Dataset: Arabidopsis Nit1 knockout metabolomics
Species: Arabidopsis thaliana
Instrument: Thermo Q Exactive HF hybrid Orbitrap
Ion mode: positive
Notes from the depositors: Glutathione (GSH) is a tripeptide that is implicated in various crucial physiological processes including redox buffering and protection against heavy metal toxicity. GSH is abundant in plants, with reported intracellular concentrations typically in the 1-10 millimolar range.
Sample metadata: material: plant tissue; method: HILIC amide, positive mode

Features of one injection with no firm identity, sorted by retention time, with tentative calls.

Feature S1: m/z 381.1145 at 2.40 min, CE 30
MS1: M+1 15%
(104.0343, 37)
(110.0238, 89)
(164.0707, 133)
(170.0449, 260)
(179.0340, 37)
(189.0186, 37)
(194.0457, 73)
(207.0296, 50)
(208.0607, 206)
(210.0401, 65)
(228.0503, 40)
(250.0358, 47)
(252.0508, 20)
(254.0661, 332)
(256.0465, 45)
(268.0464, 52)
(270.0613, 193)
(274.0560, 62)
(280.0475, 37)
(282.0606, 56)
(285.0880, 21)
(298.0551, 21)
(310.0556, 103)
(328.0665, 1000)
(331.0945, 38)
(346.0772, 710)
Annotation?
Ion C13H21N2O11+, likely [M+NH4]+ of C13H17NO11; structure open. Estimated probability 0.81.
Annotated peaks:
  m/z 346.0772 C13H16NO10+
  m/z 328.0665 C13H14NO9+
  m/z 310.0556 C13H12NO8+
  m/z 282.0606 C12H12NO7+
  m/z 274.0560 C10H12NO8+
  m/z 270.0613 C11H12NO7+
  m/z 254.0661 C11H12NO6+
  m/z 228.0503 C9H10NO6+
  m/z 208.0607 C10H10NO4+
  m/z 207.0296 C10H7O5+
  m/z 194.0457 C9H8NO4+
  m/z 170.0449 C7H8NO4+
  m/z 164.0707 C9H10NO2+
  m/z 110.0238 C5H4NO2+

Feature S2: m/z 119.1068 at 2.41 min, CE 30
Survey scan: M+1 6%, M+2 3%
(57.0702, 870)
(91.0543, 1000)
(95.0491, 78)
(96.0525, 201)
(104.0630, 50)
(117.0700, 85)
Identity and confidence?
Ion C6H15O2+, likely [M+H]+ of C6H14O2; structure open.

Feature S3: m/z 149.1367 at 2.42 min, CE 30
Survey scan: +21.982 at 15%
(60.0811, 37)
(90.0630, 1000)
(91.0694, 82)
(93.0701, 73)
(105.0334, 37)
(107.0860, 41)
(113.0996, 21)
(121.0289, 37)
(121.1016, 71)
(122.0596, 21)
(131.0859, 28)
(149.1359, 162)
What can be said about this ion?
Losses from the precursor: C3H9N to 90.0630.

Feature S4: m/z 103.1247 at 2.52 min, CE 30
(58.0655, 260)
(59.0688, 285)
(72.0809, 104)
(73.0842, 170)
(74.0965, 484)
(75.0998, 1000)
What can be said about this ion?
Small ions: 74.0965 C4H12N+, 72.0809 C4H10N+, 58.0655 C3H8N+. The spectrum may be mixed.

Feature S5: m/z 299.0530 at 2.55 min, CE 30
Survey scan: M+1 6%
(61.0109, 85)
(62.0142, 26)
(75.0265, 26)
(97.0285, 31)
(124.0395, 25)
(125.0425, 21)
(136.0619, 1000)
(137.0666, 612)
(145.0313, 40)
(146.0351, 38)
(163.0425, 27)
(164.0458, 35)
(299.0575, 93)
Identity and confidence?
Ion formula C11H16KO7+; adduct and structure open. This ion alone may not settle the call. Much of the strong signal is not assigned to this ion.

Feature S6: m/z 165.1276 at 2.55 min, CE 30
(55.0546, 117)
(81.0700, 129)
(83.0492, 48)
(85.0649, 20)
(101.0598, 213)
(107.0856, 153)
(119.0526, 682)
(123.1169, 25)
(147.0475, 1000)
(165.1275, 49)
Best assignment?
Best ion formula, uncertain: C11H17O+. Much of the strong signal is not assigned to this ion. The spectrum may be mixed.

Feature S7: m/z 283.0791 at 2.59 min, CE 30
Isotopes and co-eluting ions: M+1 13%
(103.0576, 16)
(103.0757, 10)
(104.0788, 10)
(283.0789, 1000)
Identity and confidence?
Ion formula C11H16NaO7+; adduct and structure open. This ion alone may not settle the call.

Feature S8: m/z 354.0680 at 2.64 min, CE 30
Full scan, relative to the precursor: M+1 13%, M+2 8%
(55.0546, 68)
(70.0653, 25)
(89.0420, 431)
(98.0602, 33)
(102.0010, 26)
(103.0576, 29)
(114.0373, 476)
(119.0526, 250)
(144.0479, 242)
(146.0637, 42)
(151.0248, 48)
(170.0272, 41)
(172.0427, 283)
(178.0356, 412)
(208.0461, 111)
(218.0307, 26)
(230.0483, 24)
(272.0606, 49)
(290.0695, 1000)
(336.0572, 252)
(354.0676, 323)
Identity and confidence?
Losses from the precursor: H2O to 336.0572, C6H8O6 to 178.0356. Tentative formulas, best first: C12H20NO7S2+ 0.62. Under C12H20NO7S2+: assigned ions: 336.0572 C12H18NO6S2+, 290.0695 C11H16NO6S+, 172.0427 C7H10NO2S+, 170.0272 C7H8NO2S+, 146.0637 C6H12NOS+, 144.0479 C6H10NOS+, 119.0526 C5H11OS+, 114.0373 C5H8NS+, 89.0420 C4H9S+, 55.0546 C4H7+.
